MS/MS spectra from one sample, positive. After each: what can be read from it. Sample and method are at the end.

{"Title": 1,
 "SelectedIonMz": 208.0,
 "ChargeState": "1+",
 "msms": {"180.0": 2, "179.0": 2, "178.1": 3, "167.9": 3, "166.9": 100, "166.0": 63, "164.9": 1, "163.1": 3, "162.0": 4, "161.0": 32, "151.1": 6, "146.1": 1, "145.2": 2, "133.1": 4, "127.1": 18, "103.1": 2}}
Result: Likely inorganic or metal-containing ion. A better scan would help confirm this. Eluted at 1016 s.

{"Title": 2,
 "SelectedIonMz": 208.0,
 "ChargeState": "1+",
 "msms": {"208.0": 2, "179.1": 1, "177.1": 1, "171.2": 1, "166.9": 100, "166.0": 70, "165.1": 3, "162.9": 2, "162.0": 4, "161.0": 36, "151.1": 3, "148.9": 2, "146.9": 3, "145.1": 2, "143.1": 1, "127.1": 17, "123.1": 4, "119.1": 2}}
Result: Likely inorganic or metal-containing ion. A better scan would help confirm this. Eluted at 1017 s.

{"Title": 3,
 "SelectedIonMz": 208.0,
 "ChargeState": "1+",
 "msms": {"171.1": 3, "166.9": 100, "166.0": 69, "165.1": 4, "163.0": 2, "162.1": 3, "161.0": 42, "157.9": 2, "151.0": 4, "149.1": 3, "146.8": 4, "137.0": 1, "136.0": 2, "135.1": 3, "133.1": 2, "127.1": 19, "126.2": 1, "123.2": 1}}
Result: Likely inorganic or metal-containing ion. A better scan would help confirm this. Eluted at 1019 s.

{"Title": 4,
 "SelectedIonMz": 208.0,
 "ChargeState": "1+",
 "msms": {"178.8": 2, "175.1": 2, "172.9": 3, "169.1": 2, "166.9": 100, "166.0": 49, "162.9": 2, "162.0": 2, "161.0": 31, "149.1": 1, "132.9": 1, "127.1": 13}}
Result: Likely inorganic or metal-containing ion. Eluted at 1020 s.

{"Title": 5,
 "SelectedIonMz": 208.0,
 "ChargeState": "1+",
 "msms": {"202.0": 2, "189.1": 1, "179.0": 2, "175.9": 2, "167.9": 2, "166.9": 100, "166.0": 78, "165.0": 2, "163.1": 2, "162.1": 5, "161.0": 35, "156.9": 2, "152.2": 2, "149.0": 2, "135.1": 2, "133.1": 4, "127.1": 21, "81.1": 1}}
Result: Likely inorganic or metal-containing ion. Eluted at 1022 s.

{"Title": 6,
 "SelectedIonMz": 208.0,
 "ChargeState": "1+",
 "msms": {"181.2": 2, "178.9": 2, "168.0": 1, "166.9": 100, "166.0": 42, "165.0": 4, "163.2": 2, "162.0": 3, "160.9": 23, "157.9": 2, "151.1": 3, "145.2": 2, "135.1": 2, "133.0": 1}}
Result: Likely inorganic or metal-containing ion. A better scan would help confirm this. Eluted at 1023 s.

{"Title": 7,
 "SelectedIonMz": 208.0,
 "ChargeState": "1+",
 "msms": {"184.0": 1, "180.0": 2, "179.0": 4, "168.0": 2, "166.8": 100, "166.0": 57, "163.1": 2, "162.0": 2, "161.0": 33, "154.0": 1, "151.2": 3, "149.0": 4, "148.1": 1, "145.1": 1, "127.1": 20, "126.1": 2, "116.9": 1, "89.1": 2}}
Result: Likely inorganic or metal-containing ion. A better scan would help confirm this. Eluted at 1024 s.

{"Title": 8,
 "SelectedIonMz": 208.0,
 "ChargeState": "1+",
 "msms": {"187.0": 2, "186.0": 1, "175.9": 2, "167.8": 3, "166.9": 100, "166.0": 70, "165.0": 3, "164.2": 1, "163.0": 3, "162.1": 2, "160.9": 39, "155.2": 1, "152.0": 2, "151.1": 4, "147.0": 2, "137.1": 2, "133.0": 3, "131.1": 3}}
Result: Likely inorganic or metal-containing ion. A better scan would help confirm this. Eluted at 1025 s.

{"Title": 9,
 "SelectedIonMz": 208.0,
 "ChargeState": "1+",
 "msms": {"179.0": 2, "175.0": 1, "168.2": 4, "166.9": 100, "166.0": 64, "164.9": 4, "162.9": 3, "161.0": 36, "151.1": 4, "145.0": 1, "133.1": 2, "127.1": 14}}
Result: Likely inorganic or metal-containing ion. A better scan would help confirm this. Eluted at 1026 s.

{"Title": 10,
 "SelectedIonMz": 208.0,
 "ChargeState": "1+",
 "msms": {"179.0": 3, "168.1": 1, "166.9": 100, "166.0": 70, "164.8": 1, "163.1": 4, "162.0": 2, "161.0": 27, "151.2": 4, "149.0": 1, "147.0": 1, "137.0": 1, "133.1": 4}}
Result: Likely inorganic or metal-containing ion. A better scan would help confirm this. Eluted at 1027 s.

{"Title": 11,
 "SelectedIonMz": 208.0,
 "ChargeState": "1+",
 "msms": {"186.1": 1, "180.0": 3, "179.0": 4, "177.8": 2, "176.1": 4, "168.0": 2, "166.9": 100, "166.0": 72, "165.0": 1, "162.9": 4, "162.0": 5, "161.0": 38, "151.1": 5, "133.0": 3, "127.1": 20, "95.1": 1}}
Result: Likely inorganic or metal-containing ion. A better scan would help confirm this. Eluted at 1028 s.

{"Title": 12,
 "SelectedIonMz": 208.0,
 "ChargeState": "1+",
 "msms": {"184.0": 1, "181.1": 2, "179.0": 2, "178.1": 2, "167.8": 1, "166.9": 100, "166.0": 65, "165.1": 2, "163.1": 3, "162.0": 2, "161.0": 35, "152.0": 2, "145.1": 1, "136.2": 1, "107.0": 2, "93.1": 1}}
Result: Likely inorganic or metal-containing ion. A better scan would help confirm this. Eluted at 1030 s.

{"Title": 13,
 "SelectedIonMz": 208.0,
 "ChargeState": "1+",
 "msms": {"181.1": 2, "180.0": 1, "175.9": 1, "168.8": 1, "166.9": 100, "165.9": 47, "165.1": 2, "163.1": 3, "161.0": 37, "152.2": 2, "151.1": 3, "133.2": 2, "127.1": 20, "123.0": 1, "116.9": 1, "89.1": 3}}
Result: Likely inorganic or metal-containing ion. A better scan would help confirm this. Eluted at 1030 s.

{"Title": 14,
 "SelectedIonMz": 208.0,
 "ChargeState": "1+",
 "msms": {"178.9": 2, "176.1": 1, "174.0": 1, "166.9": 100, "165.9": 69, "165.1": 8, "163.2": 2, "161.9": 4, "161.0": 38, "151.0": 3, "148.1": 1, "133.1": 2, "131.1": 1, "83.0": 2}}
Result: Likely inorganic or metal-containing ion. A better scan would help confirm this. Eluted at 1032 s.

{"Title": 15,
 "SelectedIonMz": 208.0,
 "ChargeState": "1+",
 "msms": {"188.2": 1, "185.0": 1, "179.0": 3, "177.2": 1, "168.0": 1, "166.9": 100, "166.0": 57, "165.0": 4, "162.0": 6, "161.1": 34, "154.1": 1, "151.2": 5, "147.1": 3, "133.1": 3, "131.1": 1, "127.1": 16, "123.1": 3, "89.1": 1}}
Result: Likely inorganic or metal-containing ion. A better scan would help confirm this. Eluted at 1033 s.

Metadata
Organism or sample type: Thalassiosira pseudonana
Acquired on: Thermo Scientific LTQ FT Ultra
Sample metadata: method: reverse phase LC, LTQ FT Ultra, ESI positive; extract: 90:10 water:acetonitrile
Dataset: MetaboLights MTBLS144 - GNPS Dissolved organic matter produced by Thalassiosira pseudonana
Tags: Thalassiosira pseudonana
Accession: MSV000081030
